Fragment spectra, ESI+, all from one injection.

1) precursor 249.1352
- 40-100%: 124.087 [C6H10N3+]
- 10-40%: 125.071 [C6H9N2O+] / 148.087 [C8H10N3+] / 165.114 [C8H13N4+ (loss of C4H4O2)] / 166.098 [C8H12N3O+ (loss of C4H5NO)] / 190.097 [C10H12N3O+ (loss of C2H5NO)] / 207.124 [C10H15N4O+ (loss of C2H2O)] / 249.135 [C12H17N4O2+ precursor]
Result: Best ion formula, uncertain: C12H17N4O2+. Confidence 0.57. Eluted at 2.0 min.

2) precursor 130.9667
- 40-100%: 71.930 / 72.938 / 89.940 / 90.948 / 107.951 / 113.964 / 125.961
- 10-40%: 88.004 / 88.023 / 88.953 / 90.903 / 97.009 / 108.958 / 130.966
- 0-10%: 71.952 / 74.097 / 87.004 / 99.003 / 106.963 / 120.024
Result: Likely inorganic or metal-containing ion. Confidence 0.80. Eluted at 1.9 min.

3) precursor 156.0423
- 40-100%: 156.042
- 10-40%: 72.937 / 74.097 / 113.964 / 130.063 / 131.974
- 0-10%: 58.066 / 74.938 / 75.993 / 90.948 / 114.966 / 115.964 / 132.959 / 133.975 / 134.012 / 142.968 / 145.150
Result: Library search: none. Formula: undetermined. Neutral losses: H3PO4 to 58.066. Eluted at 1.6 min.

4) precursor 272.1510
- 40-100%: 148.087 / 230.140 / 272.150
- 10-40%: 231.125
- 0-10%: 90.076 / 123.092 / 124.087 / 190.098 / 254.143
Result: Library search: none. Formula: undetermined. Neutral losses: C2H2O to 230.140. Eluted at 1.9 min.

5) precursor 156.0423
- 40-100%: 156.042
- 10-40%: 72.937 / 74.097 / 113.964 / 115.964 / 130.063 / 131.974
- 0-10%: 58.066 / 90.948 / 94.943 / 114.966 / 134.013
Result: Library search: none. Formula: undetermined. Neutral losses: H3PO4 to 58.066. Eluted at 1.1 min.

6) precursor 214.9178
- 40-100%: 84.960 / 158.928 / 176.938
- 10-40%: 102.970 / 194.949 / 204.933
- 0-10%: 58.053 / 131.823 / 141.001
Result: Likely inorganic or metal-containing ion. Confidence 0.80. Eluted at 1.0 min.

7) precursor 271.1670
- 40-100%: 148.088 [C8H10N3+] / 271.168 [C14H19N6+ precursor]
- 10-40%: 124.087 [C6H10N3+] / 189.113 [C10H13N4+ (loss of C4H6N2)] / 230.140 [C12H16N5+ (loss of C2H3N)]
- 0-10%: 66.034 [C4H4N+] / 79.894 / 213.114 [C12H13N4+ (loss of C2H6N2)] / 254.140 [C14H16N5+ (loss of NH3)]
Result: Best ion formula, uncertain: C14H19N6+. Confidence 0.58. Eluted at 2.0 min.

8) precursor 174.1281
- 40-100%: 174.128 [C12H16N+ precursor]
- 10-40%: 132.081 [C9H10N+ (loss of C3H6)] / 151.939
- 0-10%: 145.089 [C10H11N+•] / 159.105 [C11H13N+•]
Result: C12H16N+; most likely C12H15N as [M+H]+. No structure assigned. Confidence 0.71. Eluted at 2.0 min.
Structure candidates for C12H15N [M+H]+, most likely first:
2,2,4-Trimethyl-1,2-dihydroquinoline, CC1=CC(C)(C)Nc2ccccc21 (36%)
something else (64%)

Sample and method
Acquired on: Q Exactive
Study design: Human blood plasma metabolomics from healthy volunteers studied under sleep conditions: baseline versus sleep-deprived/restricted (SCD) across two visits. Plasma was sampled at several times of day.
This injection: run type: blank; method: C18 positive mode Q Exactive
Project: ONR Primary - Human-Plasma
